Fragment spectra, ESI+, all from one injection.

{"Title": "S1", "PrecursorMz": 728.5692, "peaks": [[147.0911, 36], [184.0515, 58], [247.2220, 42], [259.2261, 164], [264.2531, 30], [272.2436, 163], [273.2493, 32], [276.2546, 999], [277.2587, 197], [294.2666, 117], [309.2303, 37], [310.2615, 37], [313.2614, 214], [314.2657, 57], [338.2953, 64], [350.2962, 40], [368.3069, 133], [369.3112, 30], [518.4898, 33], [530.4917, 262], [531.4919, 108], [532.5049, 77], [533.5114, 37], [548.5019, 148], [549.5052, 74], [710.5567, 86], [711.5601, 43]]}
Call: Tentative composition C41H78NO9+. A better scan would help confirm this. tR 9.2 min.

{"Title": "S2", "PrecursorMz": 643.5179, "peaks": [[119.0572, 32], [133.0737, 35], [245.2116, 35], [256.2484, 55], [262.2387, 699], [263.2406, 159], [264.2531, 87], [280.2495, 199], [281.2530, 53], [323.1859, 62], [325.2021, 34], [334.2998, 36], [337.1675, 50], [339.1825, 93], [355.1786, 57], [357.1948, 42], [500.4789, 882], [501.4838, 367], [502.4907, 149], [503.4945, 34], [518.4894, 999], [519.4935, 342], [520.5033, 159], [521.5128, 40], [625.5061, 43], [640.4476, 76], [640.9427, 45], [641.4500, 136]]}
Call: Tentative composition C36H72N2O5P+. This ion alone may not settle the call. tR 9.5 min.

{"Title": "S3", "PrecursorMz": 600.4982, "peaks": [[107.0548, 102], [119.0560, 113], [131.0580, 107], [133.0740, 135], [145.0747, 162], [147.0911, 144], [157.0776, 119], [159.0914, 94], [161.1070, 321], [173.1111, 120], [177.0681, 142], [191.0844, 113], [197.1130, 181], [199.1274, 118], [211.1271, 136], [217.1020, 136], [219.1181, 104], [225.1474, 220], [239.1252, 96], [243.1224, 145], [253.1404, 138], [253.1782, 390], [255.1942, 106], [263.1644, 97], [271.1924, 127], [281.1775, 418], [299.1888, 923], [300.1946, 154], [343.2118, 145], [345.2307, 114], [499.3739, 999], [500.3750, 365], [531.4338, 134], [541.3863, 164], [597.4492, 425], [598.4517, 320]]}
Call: Low-mass fragments fit 161.1070 C10H13N2+. tR 10.3 min.

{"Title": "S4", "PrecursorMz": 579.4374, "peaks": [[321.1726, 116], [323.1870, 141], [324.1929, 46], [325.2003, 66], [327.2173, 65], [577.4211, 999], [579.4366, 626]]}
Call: Candidate ion formulas, none certain: C33H59N2O6+ (60% of fragment height). tR 10.2 min.

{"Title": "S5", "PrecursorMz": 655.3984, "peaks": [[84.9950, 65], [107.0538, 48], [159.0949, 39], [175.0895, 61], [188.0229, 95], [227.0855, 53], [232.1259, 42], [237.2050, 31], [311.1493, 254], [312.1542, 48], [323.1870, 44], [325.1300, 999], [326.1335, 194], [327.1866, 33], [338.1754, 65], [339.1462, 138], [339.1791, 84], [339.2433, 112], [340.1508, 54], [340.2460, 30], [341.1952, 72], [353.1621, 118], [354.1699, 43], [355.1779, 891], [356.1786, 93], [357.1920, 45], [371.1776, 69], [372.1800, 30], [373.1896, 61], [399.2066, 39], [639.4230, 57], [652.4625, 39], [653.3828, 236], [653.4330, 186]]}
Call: Tentative composition C40H56NaO6+. This spectrum alone may not be enough to confirm it. Some main peaks are unassigned, so the spectrum may be mixed. tR 9.1 min.

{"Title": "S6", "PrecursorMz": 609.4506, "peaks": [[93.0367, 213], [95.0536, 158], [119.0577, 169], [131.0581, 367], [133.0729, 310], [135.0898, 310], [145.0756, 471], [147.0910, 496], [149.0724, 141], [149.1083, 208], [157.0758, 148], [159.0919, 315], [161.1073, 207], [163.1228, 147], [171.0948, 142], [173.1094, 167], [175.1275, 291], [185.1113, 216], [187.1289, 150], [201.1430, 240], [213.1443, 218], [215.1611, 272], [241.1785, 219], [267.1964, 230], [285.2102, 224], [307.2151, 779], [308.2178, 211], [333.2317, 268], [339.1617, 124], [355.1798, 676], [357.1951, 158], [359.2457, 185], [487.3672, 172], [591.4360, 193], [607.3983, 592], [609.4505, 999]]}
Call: Low-mass fragments fit 163.1228 C10H15N2+, 161.1073 C10H13N2+, 145.0756 C9H9N2+. tR 8.7 min.

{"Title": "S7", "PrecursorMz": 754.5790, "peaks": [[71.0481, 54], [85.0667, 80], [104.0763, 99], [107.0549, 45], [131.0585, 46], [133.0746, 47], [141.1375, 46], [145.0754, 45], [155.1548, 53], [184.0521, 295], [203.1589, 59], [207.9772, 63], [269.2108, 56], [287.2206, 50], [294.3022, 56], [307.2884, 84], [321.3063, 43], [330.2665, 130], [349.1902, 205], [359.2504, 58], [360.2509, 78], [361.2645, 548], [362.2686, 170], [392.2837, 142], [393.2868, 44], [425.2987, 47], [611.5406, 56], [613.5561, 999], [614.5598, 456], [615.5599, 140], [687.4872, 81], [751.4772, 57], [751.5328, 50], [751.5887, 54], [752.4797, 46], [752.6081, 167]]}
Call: Tentative composition C43H81NO7P+. (p = 0.52). tR 8.9 min.
Peaks: m/z 269.2108 C16H29O3+; m/z 287.2206 C16H31O4+; m/z 611.5406 C41H71O3+ loss of C2H10NO4P; m/z 613.5561 C41H73O3+ loss of C2H8NO4P

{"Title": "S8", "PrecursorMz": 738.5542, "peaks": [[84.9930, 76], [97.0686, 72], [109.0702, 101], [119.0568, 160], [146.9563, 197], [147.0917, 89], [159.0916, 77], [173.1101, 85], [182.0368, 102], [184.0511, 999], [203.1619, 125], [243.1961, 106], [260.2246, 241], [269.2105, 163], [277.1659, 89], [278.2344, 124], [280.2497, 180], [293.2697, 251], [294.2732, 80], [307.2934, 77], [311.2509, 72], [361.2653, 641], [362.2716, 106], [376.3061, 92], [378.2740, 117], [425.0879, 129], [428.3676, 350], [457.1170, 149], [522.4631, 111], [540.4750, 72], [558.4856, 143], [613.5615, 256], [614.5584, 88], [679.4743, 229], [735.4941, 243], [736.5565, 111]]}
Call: Not annotated. tR 9.2 min.

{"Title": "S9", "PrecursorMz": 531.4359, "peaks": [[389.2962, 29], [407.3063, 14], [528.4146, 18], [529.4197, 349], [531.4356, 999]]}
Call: Candidate ion formulas, none certain: C29H59N2O6+ (57% of fragment height). tR 10.1 min.

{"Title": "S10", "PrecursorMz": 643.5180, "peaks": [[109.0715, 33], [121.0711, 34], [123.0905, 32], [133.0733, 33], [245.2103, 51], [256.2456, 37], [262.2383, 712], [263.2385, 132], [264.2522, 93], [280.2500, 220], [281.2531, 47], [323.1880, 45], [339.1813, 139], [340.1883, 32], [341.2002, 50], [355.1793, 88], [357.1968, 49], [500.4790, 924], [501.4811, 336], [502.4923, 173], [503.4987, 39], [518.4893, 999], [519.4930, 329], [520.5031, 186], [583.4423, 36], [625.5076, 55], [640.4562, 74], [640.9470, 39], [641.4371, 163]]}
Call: Tentative composition C36H72N2O5P+. This ion alone may not settle the call. tR 9.5 min.

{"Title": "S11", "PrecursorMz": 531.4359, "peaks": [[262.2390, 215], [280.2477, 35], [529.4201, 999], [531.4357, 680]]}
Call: Candidate ion formulas, none certain: C29H59N2O6+ (29% of fragment height). tR 10.2 min.

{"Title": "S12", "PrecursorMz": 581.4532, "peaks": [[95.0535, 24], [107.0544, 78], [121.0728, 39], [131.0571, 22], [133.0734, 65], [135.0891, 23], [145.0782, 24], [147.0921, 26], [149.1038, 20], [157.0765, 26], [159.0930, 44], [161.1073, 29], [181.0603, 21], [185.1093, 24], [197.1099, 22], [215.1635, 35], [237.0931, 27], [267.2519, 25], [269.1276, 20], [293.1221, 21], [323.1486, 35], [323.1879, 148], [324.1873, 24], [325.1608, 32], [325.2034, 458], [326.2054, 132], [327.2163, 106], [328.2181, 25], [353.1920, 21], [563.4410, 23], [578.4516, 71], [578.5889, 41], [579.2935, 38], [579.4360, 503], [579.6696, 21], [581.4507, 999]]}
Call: Low-mass fragments fit 161.1073 C10H13N2+. tR 10.1 min.

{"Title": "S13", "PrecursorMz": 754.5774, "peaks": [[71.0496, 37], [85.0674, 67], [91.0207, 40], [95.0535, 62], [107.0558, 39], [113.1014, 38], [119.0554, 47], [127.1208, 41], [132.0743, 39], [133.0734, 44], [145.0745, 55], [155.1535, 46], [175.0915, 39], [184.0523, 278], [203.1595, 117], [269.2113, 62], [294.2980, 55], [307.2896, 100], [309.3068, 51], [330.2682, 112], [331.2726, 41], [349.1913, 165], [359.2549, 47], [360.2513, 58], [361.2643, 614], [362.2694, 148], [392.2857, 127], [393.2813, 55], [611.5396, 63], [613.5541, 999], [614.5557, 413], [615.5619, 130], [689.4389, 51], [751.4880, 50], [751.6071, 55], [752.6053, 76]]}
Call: Tentative composition C43H81NO7P+. (p = 0.52). tR 8.8 min.
Peaks: m/z 269.2113 C16H29O3+; m/z 349.1913 C20H30O3P+; m/z 611.5396 C41H71O3+ loss of C2H10NO4P; m/z 613.5541 C41H73O3+ loss of C2H8NO4P

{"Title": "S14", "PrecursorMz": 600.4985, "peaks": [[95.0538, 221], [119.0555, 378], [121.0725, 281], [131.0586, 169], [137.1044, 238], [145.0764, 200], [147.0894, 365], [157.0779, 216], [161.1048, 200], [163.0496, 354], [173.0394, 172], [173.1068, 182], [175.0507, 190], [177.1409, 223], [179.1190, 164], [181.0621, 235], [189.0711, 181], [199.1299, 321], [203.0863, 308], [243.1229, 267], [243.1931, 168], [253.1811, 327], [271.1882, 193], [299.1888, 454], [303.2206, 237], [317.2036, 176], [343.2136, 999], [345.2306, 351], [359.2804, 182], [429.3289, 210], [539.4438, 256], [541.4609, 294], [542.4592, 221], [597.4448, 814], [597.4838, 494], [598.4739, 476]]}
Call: Low-mass fragments fit 173.1068 C11H13N2+, 145.0764 C9H9N2+. tR 10.5 min.

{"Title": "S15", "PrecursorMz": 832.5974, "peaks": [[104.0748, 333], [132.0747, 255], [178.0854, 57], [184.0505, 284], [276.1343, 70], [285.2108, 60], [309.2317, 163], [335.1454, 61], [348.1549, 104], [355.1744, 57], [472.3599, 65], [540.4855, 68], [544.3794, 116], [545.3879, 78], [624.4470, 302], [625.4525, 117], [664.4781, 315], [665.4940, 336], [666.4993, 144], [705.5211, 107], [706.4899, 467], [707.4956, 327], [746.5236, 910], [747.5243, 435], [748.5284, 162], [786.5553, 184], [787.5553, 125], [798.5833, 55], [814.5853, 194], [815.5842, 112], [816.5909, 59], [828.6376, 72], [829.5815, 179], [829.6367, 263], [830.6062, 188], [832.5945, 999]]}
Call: Mass differences fit H2O to 814.5853, C2H6O to 786.5553. tR 9.1 min.

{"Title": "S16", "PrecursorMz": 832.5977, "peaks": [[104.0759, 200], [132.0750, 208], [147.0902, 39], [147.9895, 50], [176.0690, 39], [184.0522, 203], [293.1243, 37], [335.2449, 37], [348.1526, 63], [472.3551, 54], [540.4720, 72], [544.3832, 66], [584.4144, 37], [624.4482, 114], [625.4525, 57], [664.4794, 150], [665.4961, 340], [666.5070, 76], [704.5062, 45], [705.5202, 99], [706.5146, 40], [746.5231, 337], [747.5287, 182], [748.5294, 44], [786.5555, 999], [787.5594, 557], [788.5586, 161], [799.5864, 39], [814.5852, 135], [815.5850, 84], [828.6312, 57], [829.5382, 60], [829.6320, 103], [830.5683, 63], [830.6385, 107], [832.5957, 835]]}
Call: Mass differences fit H2O to 814.5852, C2H6O to 786.5555. tR 9.0 min.

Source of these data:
Source: Sarcophyton glaucum
Mass spectrometer: maXis
Material: soft coral tissue, dried
Latitude and longitude as deposited: 7.54 N, 134.47 E
Method: C18 reverse phase, ESI positive, maXis
Genotype: clade D
Extract: dichloromethane-methanol (1:1)
Title: Sarcophyton coral samples from Palau
